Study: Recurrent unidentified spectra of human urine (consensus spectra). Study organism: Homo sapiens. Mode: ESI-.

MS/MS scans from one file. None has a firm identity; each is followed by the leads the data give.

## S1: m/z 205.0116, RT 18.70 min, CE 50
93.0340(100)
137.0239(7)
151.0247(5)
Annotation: Tentative formulas, best first: C6H9N2O2S2- 0.09.

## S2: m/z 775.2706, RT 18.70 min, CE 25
113.0226(11)
175.0226(6)
345.1542(15) (C16H25O8-)
346.1571(5)
383.1013(64)
383.1309(5) (C25H19O4-)
384.1039(5)
406.1132(4)
429.1069(18)
457.1017(100)
458.1054(11)
599.1803(8) (C23H35O18- (C11H12O2 lost))
729.2641(69) (C33H45O18- (CH2O2 lost))
730.2666(17)
Annotation: Ion formula probably C34H47O20-.

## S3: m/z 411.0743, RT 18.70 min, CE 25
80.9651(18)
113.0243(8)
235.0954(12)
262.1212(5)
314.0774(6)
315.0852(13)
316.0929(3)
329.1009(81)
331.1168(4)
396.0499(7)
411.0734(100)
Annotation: Small ions: 113.0243 C5H5O3-. Tentative formulas, best first: C18H19O9S- 0.13.

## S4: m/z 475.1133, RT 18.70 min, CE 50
59.0125(5)
71.0127(10) (C3H3O2-)
72.9919(9) (C2HO3-)
75.0075(5) (C2H3O3-)
85.0283(12) (C4H5O2-)
113.0232(9) (C5H5O3-)
114.9701(9)
118.9650(10)
140.9859(100) (C2H5O5S-)
142.9651(34) (CH3O6S-)
144.9806(5) (CH5O6S-)
155.0015(10) (C3H7O5S-)
156.9808(10) (C2H5O6S-)
168.9808(33) (C3H5O6S-)
170.9601(44) (C2H3O7S-)
174.9550(11) (CH3O8S-)
184.9758(6) (C3H5O7S-)
186.9912(4) (C3H7O7S-)
196.9756(4) (C4H5O7S-)
383.1018(29) (C14H23O10S- (C2H4O4 lost))
Annotation: Ion formula probably C16H27O14S-.

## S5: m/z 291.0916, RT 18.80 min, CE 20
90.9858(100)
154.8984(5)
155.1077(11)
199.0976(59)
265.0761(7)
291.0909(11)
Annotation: Tentative formulas, best first: C12H19O6S- 0.29; C13H15N4O2S- 0.14.

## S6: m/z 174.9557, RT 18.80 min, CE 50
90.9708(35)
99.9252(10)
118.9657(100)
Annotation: The ion is CH3O8S-. May be an in-source fragment. Much of the strong signal is not assigned to this ion.

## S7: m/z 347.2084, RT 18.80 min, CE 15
111.0811(1) (C7H11O-)
115.0398(1) (C5H7O3-)
155.0714(1) (C8H11O3- (C9H20O4 lost))
255.1603(3) (C14H23O4- (C3H8O3 lost))
273.1710(1) (C14H25O5- (C3H6O2 lost))
278.9154(1)
279.0384(1)
301.0393(1)
302.0353(1)
329.1968(1) (C17H29O6- (H2O lost))
347.2077(100) (C17H31O7- precursor)
Annotation: Ion formula probably C17H31O7-.

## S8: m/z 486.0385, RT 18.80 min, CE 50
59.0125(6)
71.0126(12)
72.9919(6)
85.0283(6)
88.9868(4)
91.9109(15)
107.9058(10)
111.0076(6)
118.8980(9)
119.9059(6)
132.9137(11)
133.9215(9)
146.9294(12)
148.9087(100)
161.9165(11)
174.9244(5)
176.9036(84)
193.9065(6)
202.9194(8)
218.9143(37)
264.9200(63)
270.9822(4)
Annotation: Small ions: 72.9919 C2HO3-, 71.0126 C3H3O2-.

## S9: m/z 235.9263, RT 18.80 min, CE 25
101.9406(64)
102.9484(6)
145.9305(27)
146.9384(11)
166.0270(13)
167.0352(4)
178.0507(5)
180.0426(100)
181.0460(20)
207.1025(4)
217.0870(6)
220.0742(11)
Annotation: Reads as inorganic or metal-containing ion. This scan alone may not settle the call.

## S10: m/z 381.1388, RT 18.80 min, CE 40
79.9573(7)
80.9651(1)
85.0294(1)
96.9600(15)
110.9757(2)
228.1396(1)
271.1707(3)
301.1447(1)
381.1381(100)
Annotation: Small ions: 85.0294 C4H5O2-. Tentative formulas, best first: C19H25O6S- 0.39.

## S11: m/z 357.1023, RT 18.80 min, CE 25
79.9572(4)
80.9650(18) (HO3S-)
96.9599(4) (HO4S-)
113.0239(1) (C5H5O3-)
163.0763(17) (C10H11O2- (C6H10O5S lost))
198.9923(4) (C4H7O7S- (C12H14 lost))
216.1155(2)
221.0795(3)
231.1390(6) (C15H19O2- (CH2O5S lost))
233.1548(12) (C15H21O2- (CO5S lost))
277.1446(4) (C16H21O4- (SO3 lost))
292.9041(1)
313.1114(1) (C15H21O5S- (CO2 lost))
357.1015(100) (C16H21O7S- precursor)
Annotation: Ion C16H21O7S-, likely [M-H]- of C16H22O7S; structure open.
Candidates for C16H22O7S [M-H]-, with the chance of each: Cc1c(C)c2c(c(C)c1OS(=O)(=O)O)CCC(C)(CCC(=O)O)O2 0.38; Cc1c(C)c(OS(=O)(=O)O)c(C)c(CCC2(C)CCC(=O)O2)c1O 0.18; none of these 0.44

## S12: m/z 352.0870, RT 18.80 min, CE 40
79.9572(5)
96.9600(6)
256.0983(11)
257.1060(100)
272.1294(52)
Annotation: Losses from the precursor: SO3 to 272.1294. Tentative formulas, best first: C16H18NO6S- 0.80. If right, neutral C16H19NO6S, [M-H]-. Under C16H18NO6S-: main product ions: 272.1294 C16H18NO3-, 256.0983 C15H14NO3-, 96.9600 HO4S-.

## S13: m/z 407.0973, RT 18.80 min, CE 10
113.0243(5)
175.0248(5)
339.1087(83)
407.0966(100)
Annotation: Small ions: 113.0243 C5H5O3-. Tentative formulas, best first: C19H19O10- 0.34.

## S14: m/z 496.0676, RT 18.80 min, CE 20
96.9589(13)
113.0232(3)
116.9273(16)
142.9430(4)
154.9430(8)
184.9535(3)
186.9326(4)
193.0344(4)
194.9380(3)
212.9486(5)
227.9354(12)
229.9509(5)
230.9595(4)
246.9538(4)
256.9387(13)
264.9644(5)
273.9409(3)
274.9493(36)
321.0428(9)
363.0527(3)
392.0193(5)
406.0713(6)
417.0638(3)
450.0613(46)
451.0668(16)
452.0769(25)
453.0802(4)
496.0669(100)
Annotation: Losses from the precursor: CO2 to 452.0769, CH2O2 to 450.0613.

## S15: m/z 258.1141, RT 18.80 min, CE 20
146.0373(1) (C9H6O2-•)
159.0451(2) (C10H7O2- (C5H9NO lost))
187.0401(2) (C11H7O3- (C4H9N lost))
224.0619(3)
228.1396(1)
258.1137(100) (C15H16NO3- precursor)
Annotation: Ion C15H16NO3-, likely [M-H]- of C15H17NO3; structure open.
